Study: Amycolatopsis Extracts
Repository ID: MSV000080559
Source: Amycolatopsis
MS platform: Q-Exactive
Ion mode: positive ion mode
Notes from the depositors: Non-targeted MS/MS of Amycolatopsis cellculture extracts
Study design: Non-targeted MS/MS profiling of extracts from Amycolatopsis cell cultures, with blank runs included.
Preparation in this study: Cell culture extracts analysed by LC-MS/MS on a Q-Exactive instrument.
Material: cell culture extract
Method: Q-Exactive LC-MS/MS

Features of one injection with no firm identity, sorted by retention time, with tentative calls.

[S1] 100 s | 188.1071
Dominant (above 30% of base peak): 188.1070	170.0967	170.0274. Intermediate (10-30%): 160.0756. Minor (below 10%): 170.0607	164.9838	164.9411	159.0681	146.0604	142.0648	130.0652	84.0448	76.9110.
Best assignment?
C12H14NO+; most likely C12H13NO as [M+H]+. No structure assigned.
Fragment ions: m/z 160.0756 C10H10NO+ (loss of C2H4); m/z 170.0967 C12H12N+ (loss of H2O); m/z 188.1070 C12H14NO+ precursor
Ranked candidates for C12H13NO [M+H]+: Cc1ccc2c(C)cc(=O)[nH]c2c1C 0.12; something else 0.88

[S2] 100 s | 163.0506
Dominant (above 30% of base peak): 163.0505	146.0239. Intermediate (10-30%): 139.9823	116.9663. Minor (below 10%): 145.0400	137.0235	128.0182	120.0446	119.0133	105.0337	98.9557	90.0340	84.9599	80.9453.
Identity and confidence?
[M+H]+ of C8H6N2O2; best candidate, uncertain: Benzoyleneurea, Oc1nc(O)c2ccccc2n1. Likely class: Diazanaphthalenes.
Fragment ions: m/z 105.0337 C7H5O+ (loss of CH2N2O); m/z 145.0400 C8H5N2O+ (loss of H2O); m/z 163.0505 C8H7N2O2+ precursor
Ranked candidates for C8H6N2O2 [M+H]+: Benzoyleneurea, Oc1nc(O)c2ccccc2n1 0.68; something else 0.32

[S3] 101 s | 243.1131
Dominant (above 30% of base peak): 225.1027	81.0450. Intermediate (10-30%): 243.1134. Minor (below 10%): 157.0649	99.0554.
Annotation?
C14H15N2O2+; most likely C14H14N2O2 as [M+H]+. No structure assigned.
Fragment ions: m/z 81.0450 C4H5N2+ (loss of C10H10O2); m/z 225.1027 C14H13N2O+ (loss of H2O); m/z 243.1134 C14H15N2O2+ precursor

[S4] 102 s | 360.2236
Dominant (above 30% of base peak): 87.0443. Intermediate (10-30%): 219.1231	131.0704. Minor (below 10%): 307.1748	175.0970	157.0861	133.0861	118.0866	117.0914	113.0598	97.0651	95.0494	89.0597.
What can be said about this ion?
Tentative composition C14H34NO9+. This ion alone may not settle the call.
Fragment ions: m/z 87.0443 C4H7O2+; m/z 89.0597 C4H9O2+; m/z 113.0598 C6H9O2+; m/z 131.0704 C6H11O3+; m/z 133.0861 C6H13O3+; m/z 175.0970 C8H15O4+ (loss of C6H19NO5); m/z 307.1748 C14H27O7+ (loss of 2 H2O + NH3)

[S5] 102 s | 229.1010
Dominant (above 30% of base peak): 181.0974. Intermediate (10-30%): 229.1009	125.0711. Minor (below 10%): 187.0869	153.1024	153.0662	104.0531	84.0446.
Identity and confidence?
[M+H]+ of C10H16N2O2S; a weak lead is cyclo(methionylpropyl), CSCCC1NC(=O)C2CCCN2C1=O or something close to it.
Fragment ions: m/z 125.0711 C6H9N2O+ (loss of C4H8OS); m/z 153.1024 C8H13N2O+ (loss of C2H4OS); m/z 181.0974 C9H13N2O2+ (loss of CH4S); m/z 229.1009 C10H17N2O2S+ precursor
Ranked candidates for C10H16N2O2S [M+H]+: cyclo(methionylpropyl), CSCCC1NC(=O)C2CCCN2C1=O 0.59; something else 0.41

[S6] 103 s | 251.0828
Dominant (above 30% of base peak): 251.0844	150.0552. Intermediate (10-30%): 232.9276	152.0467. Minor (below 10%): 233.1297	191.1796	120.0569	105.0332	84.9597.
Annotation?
C10H16N2NaO2S+; most likely C10H16N2O2S as [M+Na]+. No structure assigned. This ion alone may not settle the call.
Fragment ions: m/z 105.0332 C7H5O+ (loss of C3H11N2NaOS); m/z 120.0569 C8H8O+•; m/z 150.0552 C8H8NO2+ (loss of C2H8NNaS); m/z 251.0844 C10H16N2NaO2S+ precursor

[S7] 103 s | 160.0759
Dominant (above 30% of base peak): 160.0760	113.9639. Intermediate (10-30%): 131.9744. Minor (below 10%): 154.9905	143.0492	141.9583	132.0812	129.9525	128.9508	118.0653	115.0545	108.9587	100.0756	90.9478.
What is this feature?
Tentative composition C10H10NO+. The call may need more than this one scan.

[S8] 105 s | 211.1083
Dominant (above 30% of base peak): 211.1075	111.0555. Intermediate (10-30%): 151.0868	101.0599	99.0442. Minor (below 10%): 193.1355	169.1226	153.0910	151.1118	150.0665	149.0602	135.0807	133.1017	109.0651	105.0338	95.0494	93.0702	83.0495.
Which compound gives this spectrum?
C10H15N2O3+; most likely C10H14N2O3 as [M+H]+. No structure assigned.
Fragment ions: m/z 95.0494 C6H7O+ (loss of C4H8N2O2); m/z 99.0442 C5H7O2+ (loss of C5H8N2O); m/z 101.0599 C5H9O2+ (loss of C5H6N2O); m/z 111.0555 C5H7N2O+ (loss of C5H8O2); m/z 151.0868 C8H11N2O+ (loss of C2H4O2); m/z 211.1075 C10H15N2O3+ precursor

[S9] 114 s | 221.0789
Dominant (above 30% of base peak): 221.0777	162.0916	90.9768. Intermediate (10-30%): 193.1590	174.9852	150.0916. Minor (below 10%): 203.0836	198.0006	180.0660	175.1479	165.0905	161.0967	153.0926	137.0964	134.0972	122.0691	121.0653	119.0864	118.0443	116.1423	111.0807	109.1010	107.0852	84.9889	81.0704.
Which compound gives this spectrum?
Ion formula C10H14NaO4+; adduct and structure open. This ion alone may not settle the call. Some main peaks are unassigned, so the spectrum may be mixed.

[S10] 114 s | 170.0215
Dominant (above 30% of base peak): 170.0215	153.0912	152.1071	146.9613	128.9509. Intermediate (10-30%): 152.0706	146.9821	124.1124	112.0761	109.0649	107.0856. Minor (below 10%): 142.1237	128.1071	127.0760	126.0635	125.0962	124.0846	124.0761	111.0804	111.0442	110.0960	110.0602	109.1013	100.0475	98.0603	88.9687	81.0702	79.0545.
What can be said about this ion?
No annotation.

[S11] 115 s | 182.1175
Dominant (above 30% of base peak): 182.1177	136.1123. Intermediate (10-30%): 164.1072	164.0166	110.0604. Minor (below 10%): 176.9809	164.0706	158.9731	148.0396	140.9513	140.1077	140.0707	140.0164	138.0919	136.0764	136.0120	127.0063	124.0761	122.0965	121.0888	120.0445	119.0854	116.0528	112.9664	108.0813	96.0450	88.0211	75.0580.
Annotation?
C10H16NO2+; most likely C10H15NO2 as [M+H]+. No structure assigned.
Fragment ions: m/z 110.0604 C6H8NO+ (loss of C4H8O); m/z 122.0965 C8H12N+ (loss of C2H4O2); m/z 136.0764 C8H10NO+ (loss of C2H6O); m/z 136.1123 C9H14N+ (loss of CH2O2); m/z 164.1072 C10H14NO+ (loss of H2O); m/z 182.1177 C10H16NO2+ precursor

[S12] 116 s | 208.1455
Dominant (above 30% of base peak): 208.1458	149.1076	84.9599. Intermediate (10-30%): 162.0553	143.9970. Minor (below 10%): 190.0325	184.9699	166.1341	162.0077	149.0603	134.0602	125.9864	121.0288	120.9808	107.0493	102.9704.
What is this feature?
Tentative composition C11H18N3O+. This ion alone may not settle the call.
Fragment ions: m/z 134.0602 C8H8NO+ (loss of C3H10N2); m/z 149.1076 C9H13N2+ (loss of C2H5NO); m/z 166.1341 C9H16N3+ (loss of C2H2O); m/z 208.1458 C11H18N3O+ precursor

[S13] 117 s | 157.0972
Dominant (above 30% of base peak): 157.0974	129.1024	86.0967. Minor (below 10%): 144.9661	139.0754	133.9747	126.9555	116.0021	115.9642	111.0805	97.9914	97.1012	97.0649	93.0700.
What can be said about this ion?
C7H13N2O2+; most likely C7H12N2O2 as [M+H]+. No structure assigned.
Fragment ions: m/z 86.0967 C5H12N+ (loss of C2HNO2); m/z 97.0649 C6H9O+ (loss of CH4N2O); m/z 129.1024 C6H13N2O+ (loss of CO); m/z 157.0974 C7H13N2O2+ precursor
Ranked candidates: 5-isobutylhydantoin, CC(C)CC1NC(=O)NC1=O as [M+H]+ 0.13; 5-butan-2-ylimidazolidine-2,4-dione, CCC(C)C1NC(=O)NC1=O as [M+H]+ 0.05; CC(C)CC(NC(N)=O)C(=O)O as [M+H-H2O]+ 0.04; something else 0.78

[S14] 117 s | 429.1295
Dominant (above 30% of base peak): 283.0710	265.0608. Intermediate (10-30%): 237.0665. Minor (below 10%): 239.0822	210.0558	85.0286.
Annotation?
Tentative composition C21H21N2O8+.
Fragment ions: m/z 237.0665 C14H9N2O2+ (loss of C7H12O6); m/z 265.0608 C15H9N2O3+ (loss of C6H12O5); m/z 283.0710 C15H11N2O4+ (loss of C6H10O4)

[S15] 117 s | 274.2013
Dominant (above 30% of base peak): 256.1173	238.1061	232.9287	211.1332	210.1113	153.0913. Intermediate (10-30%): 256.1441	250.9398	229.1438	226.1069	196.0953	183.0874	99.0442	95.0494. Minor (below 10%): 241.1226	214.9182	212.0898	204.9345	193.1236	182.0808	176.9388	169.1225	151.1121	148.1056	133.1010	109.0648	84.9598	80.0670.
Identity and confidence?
Tentative composition C14H28NO4+.
